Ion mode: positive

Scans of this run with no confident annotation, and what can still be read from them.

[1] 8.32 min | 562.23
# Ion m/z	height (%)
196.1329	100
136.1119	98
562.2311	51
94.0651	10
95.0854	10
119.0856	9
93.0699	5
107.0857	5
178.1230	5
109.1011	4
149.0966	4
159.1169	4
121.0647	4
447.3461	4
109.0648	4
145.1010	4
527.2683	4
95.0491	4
Small ions: 136.1119 C9H14N+, 119.0856 C9H11+, 107.0857 C8H11+, 95.0854 C7H11+, 94.0651 C6H8N+, 93.0699 C7H9+.

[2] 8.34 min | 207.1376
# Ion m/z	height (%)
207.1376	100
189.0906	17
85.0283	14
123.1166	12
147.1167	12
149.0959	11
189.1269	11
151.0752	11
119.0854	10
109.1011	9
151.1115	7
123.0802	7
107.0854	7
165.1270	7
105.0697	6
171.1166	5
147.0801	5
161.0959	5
Small ions: 151.1115 C10H15O+, 149.0959 C10H13O+, 147.1167 C11H15+, 123.1166 C9H15+, 123.0802 C8H11O+, 119.0854 C9H11+, 109.1011 C8H13+, 85.0283 C4H5O2+.

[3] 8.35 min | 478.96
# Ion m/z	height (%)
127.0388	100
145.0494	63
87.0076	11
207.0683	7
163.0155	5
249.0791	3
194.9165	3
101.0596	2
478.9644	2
Small ions: 145.0494 C6H9O4+, 127.0388 C6H7O3+, 87.0076 C3H3O3+.

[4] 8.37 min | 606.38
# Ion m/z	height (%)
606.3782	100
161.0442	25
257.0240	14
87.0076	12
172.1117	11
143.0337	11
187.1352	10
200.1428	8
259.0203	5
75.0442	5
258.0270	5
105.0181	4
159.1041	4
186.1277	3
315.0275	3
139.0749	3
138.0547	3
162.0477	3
Small ions: 172.1117 C12H14N+, 143.0337 C6H7O4+, 138.0547 C7H8NO2+, 105.0181 C3H5O4+, 87.0076 C3H3O3+, 75.0442 C3H7O2+.

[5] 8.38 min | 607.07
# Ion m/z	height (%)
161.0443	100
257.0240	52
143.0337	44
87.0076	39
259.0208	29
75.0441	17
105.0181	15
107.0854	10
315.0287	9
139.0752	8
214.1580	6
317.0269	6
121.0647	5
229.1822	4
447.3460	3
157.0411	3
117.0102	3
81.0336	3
Small ions: 161.0443 C6H9O5+, 107.0854 C8H11+, 105.0181 C3H5O4+, 87.0076 C3H3O3+, 75.0441 C3H7O2+.

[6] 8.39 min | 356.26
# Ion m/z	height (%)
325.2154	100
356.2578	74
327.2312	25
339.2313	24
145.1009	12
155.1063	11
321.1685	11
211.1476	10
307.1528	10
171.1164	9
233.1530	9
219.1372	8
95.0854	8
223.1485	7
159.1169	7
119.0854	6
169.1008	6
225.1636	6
Small ions: 169.1008 C13H13+, 159.1169 C12H15+, 155.1063 C9H15O2+, 119.0854 C9H11+, 95.0854 C7H11+.

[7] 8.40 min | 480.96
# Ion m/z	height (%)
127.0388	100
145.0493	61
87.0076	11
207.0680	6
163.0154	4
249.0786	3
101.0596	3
Small ions: 127.0388 C6H7O3+, 87.0076 C3H3O3+.

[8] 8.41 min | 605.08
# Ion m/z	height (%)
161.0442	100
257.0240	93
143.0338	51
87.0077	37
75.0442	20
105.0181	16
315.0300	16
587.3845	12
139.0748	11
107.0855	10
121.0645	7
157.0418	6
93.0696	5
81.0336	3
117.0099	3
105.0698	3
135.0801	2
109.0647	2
Small ions: 143.0338 C6H7O4+, 121.0645 C8H9O+, 107.0855 C8H11+, 105.0181 C3H5O4+, 93.0696 C7H9+, 87.0077 C3H3O3+, 75.0442 C3H7O2+.

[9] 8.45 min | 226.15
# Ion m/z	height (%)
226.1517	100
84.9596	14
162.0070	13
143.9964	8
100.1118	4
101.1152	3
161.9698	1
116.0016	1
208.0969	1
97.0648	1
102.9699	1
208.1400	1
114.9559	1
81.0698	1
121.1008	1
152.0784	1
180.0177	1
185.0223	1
Not annotated.

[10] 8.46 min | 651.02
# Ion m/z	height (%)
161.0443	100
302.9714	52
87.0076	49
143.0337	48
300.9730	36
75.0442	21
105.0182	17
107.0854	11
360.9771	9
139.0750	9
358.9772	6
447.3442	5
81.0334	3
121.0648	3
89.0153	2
Small ions: 143.0337 C6H7O4+, 107.0854 C8H11+, 105.0182 C3H5O4+, 87.0076 C3H3O3+, 75.0442 C3H7O2+.

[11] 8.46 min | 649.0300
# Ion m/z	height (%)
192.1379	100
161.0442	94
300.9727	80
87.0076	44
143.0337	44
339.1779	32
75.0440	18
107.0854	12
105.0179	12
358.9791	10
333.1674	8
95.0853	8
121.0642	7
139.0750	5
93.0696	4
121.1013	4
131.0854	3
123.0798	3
Small ions: 107.0854 C8H11+, 105.0179 C3H5O4+, 95.0853 C7H11+, 87.0076 C3H3O3+, 75.0440 C3H7O2+.

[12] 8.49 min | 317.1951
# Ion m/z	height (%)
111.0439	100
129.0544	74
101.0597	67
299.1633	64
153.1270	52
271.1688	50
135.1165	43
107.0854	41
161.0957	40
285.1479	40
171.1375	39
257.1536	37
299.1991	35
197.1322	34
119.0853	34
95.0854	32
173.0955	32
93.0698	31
Small ions: 153.1270 C10H17O+, 135.1165 C10H15+, 129.0544 C6H9O3+, 119.0853 C9H11+, 111.0439 C6H7O2+, 107.0854 C8H11+, 101.0597 C5H9O2+, 95.0854 C7H11+.

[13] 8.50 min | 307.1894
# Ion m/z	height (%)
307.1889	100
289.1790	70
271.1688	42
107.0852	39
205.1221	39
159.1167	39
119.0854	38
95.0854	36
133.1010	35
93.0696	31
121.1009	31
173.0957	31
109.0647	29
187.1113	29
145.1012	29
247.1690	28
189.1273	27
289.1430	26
Small ions: 159.1167 C12H15+, 121.1009 C9H13+, 119.0854 C9H11+, 109.0647 C7H9O+, 107.0852 C8H11+, 95.0854 C7H11+, 93.0696 C7H9+.

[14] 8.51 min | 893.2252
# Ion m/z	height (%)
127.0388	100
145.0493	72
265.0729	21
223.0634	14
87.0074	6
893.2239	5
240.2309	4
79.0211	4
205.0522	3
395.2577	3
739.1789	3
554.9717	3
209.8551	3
Small ions: 127.0388 C6H7O3+, 87.0074 C3H3O3+.

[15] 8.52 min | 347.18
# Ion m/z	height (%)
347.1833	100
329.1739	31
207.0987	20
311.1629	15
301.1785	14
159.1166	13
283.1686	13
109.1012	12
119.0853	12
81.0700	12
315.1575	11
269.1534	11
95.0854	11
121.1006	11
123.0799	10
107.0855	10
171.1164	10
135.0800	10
Small ions: 171.1164 C13H15+, 159.1166 C12H15+, 121.1006 C9H13+, 119.0853 C9H11+, 109.1012 C8H13+, 107.0855 C8H11+, 95.0854 C7H11+, 81.0700 C6H9+.

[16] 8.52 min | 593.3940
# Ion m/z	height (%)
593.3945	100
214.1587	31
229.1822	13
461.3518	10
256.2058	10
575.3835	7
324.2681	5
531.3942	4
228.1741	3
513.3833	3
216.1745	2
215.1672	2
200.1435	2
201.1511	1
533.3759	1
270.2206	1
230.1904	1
Unassigned.

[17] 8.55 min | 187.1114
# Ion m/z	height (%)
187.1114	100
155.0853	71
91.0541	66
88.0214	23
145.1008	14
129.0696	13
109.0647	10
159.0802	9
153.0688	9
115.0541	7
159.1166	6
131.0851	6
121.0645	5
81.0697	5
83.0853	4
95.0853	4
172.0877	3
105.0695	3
Small ions: 159.1166 C12H15+, 155.0853 C12H11+, 131.0851 C10H11+, 129.0696 C10H9+, 121.0645 C8H9O+, 115.0541 C9H7+, 109.0647 C7H9O+, 91.0541 C7H7+. Often a marker: 91.0541 (benzyl or tropylium); isomers are possible.

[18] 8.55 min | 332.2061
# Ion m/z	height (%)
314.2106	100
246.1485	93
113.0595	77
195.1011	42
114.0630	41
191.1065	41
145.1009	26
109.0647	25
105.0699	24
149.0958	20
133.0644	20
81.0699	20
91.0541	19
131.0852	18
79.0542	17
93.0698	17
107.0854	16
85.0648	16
Small ions: 131.0852 C10H11+, 113.0595 C6H9O2+, 109.0647 C7H9O+, 105.0699 C8H9+, 93.0698 C7H9+, 91.0541 C7H7+, 81.0699 C6H9+, 79.0542 C6H7+. Often a marker: 91.0541 (benzyl or tropylium); isomers are possible.

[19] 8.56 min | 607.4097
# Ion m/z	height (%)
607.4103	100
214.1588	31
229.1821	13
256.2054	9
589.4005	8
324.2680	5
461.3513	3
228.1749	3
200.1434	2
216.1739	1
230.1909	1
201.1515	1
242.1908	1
No confident match or formula.

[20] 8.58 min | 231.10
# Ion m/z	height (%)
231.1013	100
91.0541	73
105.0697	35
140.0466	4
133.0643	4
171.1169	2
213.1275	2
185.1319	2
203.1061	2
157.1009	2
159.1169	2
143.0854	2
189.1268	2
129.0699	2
Small ions: 105.0697 C8H9+, 91.0541 C7H7+. Often a marker: 91.0541 (benzyl or tropylium); isomers are possible.

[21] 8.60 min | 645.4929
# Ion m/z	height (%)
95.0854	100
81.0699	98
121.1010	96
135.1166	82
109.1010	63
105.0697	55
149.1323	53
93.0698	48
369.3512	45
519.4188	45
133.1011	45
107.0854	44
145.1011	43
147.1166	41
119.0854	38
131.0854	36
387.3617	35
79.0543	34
Small ions: 149.1323 C11H17+, 135.1166 C10H15+, 121.1010 C9H13+, 109.1010 C8H13+, 105.0697 C8H9+, 95.0854 C7H11+, 93.0698 C7H9+, 81.0699 C6H9+.

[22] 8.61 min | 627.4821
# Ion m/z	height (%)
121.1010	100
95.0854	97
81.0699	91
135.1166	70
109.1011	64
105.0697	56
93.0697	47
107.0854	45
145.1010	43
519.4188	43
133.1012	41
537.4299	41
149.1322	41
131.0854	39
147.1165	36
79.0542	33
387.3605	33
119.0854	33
Small ions: 135.1166 C10H15+, 121.1010 C9H13+, 109.1011 C8H13+, 107.0854 C8H11+, 105.0697 C8H9+, 95.0854 C7H11+, 93.0697 C7H9+, 81.0699 C6H9+.

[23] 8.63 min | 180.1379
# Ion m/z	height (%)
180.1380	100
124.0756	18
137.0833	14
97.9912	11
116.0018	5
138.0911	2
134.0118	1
Small ions: 138.0911 C8H12NO+, 124.0756 C7H10NO+.

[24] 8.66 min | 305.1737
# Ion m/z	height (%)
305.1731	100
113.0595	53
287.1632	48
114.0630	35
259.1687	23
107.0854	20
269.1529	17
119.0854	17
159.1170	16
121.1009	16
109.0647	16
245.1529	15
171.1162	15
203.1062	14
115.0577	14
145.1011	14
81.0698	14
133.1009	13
Small ions: 171.1162 C13H15+, 159.1170 C12H15+, 121.1009 C9H13+, 119.0854 C9H11+, 113.0595 C6H9O2+, 109.0647 C7H9O+, 107.0854 C8H11+, 81.0698 C6H9+.

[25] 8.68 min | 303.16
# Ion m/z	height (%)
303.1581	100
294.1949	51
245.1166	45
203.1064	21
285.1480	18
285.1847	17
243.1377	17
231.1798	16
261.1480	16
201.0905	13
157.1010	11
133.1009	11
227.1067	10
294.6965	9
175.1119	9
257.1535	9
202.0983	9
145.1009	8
Small ions: 157.1010 C12H13+.
